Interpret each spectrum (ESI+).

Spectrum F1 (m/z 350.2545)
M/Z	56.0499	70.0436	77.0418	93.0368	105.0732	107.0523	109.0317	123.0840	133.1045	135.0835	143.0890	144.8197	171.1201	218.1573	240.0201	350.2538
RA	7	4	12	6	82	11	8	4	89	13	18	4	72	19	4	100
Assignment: Small ions: 56.0499 C3H6N+. Candidate ion formulas, none certain: C18H40NOS2+ (score 0.11, explains 80%). Eluted at 366 s.

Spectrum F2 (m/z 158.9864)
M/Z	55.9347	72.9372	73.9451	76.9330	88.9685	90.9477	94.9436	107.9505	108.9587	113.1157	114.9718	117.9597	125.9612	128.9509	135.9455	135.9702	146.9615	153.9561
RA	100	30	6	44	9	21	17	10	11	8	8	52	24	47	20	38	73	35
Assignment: Reads as inorganic or metal-containing ion. Eluted at 371 s.

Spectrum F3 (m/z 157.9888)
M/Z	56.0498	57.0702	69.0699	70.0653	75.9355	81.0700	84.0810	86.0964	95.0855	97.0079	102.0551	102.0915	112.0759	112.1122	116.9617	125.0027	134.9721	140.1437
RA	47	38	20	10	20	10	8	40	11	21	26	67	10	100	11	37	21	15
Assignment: No annotation. Eluted at 366 s.

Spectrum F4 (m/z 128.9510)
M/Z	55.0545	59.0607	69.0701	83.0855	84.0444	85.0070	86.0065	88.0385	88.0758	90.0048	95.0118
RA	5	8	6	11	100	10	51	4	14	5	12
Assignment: Not annotated. Eluted at 367 s.

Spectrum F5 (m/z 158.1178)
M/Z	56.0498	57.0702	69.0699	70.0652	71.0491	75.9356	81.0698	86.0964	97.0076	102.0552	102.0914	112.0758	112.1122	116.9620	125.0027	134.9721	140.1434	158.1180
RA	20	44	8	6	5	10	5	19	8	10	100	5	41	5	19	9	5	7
assignment	C3H6N+ loss of C5H10O2	C4H9+ loss of C4H7NO2	C5H9+ loss of C3H7NO2	C4H8N+ loss of C4H8O2	C4H7O+ loss of C4H9NO	-	C6H9+ loss of C2H7NO2	C5H12N+ loss of C3H4O2	-	C4H8NO2+ loss of C4H8	C5H12NO+ loss of C3H4O	C6H10NO+ loss of C2H6O	C7H14N+ loss of CH2O2	-	-	-	-	C8H16NO2+ precursor
Assignment: Likely formula C8H15NO2 ([M+H]+, ion C8H16NO2+). Eluted at 364 s.

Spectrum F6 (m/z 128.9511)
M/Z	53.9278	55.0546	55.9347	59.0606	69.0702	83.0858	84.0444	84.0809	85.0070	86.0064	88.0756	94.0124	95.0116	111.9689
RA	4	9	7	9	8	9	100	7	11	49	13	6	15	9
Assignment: Tentative composition C2H3Cl2O2+. This spectrum alone may not be enough to confirm it. Much of the strong signal is not assigned to this ion. Eluted at 362 s.

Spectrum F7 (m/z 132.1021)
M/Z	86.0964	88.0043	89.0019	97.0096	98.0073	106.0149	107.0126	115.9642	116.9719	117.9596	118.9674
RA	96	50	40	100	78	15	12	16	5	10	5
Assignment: Composition C6H14NO2+; not identified further. Much of the strong signal is not assigned to this ion. Eluted at 364 s.

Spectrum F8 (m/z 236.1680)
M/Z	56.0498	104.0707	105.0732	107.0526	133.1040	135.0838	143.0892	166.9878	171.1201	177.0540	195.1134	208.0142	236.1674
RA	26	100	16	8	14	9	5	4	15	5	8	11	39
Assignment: Candidate ion formulas, none certain: C11H26NO2S+ (score 0.78, explains 75%). If right, neutral C11H25NO2S, [M+H]+. If C11H26NO2S+: assigned ions: 171.1201 C10H19S+, 143.0892 C8H15S+, 135.0838 C6H15OS+, 133.1040 C7H17S+, 107.0526 C4H11OS+, 104.0707 C4H10NO2+, 56.0498 C3H6N+. Eluted at 363 s.

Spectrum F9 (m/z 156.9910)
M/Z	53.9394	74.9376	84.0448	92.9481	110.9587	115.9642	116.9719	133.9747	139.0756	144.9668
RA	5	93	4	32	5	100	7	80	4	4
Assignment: Reads as inorganic or metal-containing ion. Eluted at 361 s.

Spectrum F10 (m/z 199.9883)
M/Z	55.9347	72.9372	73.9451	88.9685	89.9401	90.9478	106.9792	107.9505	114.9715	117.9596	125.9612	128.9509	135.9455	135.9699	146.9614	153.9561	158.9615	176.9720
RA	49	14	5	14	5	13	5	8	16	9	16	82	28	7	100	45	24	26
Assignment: Reads as inorganic or metal-containing ion. Eluted at 371 s.

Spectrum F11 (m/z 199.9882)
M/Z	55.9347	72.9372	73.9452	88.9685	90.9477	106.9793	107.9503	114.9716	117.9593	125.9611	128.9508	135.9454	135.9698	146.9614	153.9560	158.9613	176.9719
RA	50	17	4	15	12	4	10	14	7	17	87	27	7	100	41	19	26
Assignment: Reads as inorganic or metal-containing ion. Eluted at 366 s.

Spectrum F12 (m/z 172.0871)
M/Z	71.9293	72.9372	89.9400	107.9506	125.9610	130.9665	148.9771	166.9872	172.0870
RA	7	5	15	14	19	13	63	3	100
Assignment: Reads as inorganic or metal-containing ion. Eluted at 364 s.

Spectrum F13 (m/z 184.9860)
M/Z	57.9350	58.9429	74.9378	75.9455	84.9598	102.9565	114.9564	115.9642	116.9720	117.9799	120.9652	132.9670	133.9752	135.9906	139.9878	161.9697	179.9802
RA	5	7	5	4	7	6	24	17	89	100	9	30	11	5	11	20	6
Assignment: Reads as inorganic or metal-containing ion. Eluted at 369 s.

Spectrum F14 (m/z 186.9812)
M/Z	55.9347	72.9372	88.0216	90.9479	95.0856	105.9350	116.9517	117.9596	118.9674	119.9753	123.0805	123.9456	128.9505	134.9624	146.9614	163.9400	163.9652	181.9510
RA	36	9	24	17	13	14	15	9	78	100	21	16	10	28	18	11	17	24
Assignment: Reads as inorganic or metal-containing ion. Eluted at 363 s.

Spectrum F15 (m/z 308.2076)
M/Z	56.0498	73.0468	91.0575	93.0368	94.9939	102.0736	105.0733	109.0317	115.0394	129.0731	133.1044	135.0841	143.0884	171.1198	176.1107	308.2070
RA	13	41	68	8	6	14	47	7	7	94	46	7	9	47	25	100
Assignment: Small ions: 56.0498 C3H6N+. Eluted at 365 s.

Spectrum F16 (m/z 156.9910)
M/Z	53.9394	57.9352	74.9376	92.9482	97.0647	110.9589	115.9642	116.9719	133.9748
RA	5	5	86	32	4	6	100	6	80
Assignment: Reads as inorganic or metal-containing ion. Eluted at 367 s.

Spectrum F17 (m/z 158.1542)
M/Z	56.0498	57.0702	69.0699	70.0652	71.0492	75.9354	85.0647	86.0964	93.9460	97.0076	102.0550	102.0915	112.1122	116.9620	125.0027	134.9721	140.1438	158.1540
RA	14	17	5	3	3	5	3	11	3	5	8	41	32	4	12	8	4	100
assignment	C3H6N+ loss of C6H14O	C4H9+ loss of C5H11NO	C5H9+ loss of C4H11NO	C4H8N+ loss of C5H12O	C4H7O+ loss of C5H13N	-	C5H9O+ loss of C4H11N	C5H12N+ loss of C4H8O	-	-	-	C5H12NO+ loss of C4H8	C7H14N+ loss of C2H6O	-	-	-	C9H18N+ loss of H2O	C9H20NO+ precursor
Assignment: Likely formula C9H19NO ([M+H]+, ion C9H20NO+). Eluted at 365 s.

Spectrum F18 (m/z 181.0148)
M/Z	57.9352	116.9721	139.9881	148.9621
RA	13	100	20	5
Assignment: Reads as inorganic or metal-containing ion. Eluted at 369 s.

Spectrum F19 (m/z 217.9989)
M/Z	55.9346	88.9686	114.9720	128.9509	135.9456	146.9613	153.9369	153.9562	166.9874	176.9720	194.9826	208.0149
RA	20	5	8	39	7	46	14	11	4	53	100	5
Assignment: Reads as inorganic or metal-containing ion. Eluted at 365 s.

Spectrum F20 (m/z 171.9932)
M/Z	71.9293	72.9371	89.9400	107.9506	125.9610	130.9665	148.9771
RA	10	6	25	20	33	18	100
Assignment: Reads as inorganic or metal-containing ion. Eluted at 364 s.

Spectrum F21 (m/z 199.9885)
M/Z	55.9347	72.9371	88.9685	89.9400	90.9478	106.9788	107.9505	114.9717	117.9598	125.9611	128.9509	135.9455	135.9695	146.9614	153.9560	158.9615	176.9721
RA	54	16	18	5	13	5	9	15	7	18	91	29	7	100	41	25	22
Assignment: Reads as inorganic or metal-containing ion. Eluted at 361 s.

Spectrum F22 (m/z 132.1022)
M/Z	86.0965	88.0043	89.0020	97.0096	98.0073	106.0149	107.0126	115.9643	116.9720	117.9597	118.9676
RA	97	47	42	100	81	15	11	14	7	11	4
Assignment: Composition C6H14NO2+; not identified further. Much of the strong signal is not assigned to this ion. Eluted at 369 s.

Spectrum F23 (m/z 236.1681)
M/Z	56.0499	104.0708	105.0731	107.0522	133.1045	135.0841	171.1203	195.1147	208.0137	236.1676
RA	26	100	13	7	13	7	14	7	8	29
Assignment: Candidate ion formulas, none certain: C11H26NO2S+ (score 0.79, explains 69%). If right, neutral C11H25NO2S, [M+H]+. If C11H26NO2S+: main product ions: 171.1203 C10H19S+, 135.0841 C6H15OS+, 133.1045 C7H17S+, 107.0522 C4H11OS+, 104.0708 C4H10NO2+, 56.0499 C3H6N+. Eluted at 368 s.

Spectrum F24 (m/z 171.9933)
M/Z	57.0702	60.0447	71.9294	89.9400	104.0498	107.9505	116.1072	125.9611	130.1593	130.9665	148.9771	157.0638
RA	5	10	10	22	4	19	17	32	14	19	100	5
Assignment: Reads as inorganic or metal-containing ion. Eluted at 371 s.

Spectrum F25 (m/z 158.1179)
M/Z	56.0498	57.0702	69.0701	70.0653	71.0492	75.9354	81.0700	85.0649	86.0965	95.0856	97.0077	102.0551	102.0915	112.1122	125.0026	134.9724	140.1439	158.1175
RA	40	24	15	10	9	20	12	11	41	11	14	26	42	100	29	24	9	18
assignment	C3H6N+ loss of C5H10O2	C4H9+ loss of C4H7NO2	C5H9+ loss of C3H7NO2	C4H8N+ loss of C4H8O2	C4H7O+ loss of C4H9NO	-	C6H9+ loss of C2H7NO2	C5H9O+ loss of C3H7NO	C5H12N+ loss of C3H4O2	C7H11+ loss of CH5NO2	-	C4H8NO2+ loss of C4H8	C5H12NO+ loss of C3H4O	C7H14N+ loss of CH2O2	-	-	-	C8H16NO2+ precursor
Assignment: Likely formula C8H15NO2 ([M+H]+, ion C8H16NO2+). Eluted at 371 s.

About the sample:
Organism: Pseudomonas aeruginosa
Mass spectrometer: Q Exactive
Medium: Lysogeny Broth (LB)
Material: culture
Strain: isolate VVP11
Extract: ethyl acetate then methanol
Health: cystic fibrosis clinical isolate
Dataset: P aeruginosa specialized metabolome
Tags: cystic fibrosis, pseudomonas
Accession: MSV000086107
